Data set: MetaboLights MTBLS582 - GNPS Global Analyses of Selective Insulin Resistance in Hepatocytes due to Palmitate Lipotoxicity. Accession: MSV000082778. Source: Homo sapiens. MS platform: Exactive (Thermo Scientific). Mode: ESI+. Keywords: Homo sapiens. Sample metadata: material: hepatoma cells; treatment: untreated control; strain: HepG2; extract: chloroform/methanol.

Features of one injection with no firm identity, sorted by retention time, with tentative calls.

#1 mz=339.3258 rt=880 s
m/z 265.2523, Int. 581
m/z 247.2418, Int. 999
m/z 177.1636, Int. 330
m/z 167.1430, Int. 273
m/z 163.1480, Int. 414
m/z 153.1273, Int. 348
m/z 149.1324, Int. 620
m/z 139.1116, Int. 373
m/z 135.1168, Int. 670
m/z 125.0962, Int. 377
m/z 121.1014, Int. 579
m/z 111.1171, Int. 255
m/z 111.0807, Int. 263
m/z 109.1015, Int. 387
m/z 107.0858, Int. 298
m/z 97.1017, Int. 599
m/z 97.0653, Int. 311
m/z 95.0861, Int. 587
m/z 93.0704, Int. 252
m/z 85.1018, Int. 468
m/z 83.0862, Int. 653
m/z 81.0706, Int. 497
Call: Ion formula C22H43O2+; adduct and structure open. Class: Fatty Acyls. Confidence 1.00.
Peak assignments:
177.1636 C13H21+
167.1430 C11H19O+
163.1480 C12H19+
153.1273 C10H17O+
149.1324 C11H17+
139.1116 C9H15O+
135.1168 C10H15+
125.0962 C8H13O+
121.1014 C9H13+
111.1171 C8H15+
111.0807 C7H11O+
109.1015 C8H13+
107.0858 C8H11+
97.1017 C7H13+
97.0653 C6H9O+
95.0861 C7H11+
93.0704 C7H9+
85.1018 C6H13+
83.0862 C6H11+
81.0706 C6H9+

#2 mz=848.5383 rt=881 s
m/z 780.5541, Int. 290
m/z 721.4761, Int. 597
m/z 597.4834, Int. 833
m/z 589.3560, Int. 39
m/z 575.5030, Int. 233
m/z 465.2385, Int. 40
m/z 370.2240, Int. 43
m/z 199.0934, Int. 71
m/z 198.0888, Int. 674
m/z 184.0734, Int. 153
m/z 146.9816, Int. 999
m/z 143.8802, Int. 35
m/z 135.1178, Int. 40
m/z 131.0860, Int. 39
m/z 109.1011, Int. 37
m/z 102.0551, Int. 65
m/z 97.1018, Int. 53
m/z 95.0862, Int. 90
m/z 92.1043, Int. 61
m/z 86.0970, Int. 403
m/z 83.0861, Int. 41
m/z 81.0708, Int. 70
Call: Best ion formula, uncertain: C45H80NNaO10P+. This ion alone may not settle the call. Confidence 0.55.
Peak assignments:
575.5030 C35H68NaO4+
465.2385 C23H39NaO6P+
370.2240 C19H32NO6+
146.9816 C2H5NaO4P+
102.0551 C4H8NO2+
97.1018 C7H13+
95.0862 C7H11+
86.0970 C5H12N+
83.0861 C6H11+
81.0708 C6H9+

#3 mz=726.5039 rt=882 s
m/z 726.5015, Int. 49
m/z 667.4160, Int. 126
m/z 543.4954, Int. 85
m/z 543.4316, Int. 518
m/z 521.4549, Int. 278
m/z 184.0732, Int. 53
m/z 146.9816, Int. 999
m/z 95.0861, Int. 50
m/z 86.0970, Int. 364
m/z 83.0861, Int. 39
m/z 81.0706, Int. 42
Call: Probably PC 30:1, C38H74NO8P, as [M+Na]+. Confidence 0.76.
Peak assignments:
726.5015 precursor
521.4549 C31H62NaO4+
146.9816 C2H5NaO4P+
95.0861 C7H11+
86.0970 C5H12N+
81.0706 C6H9+
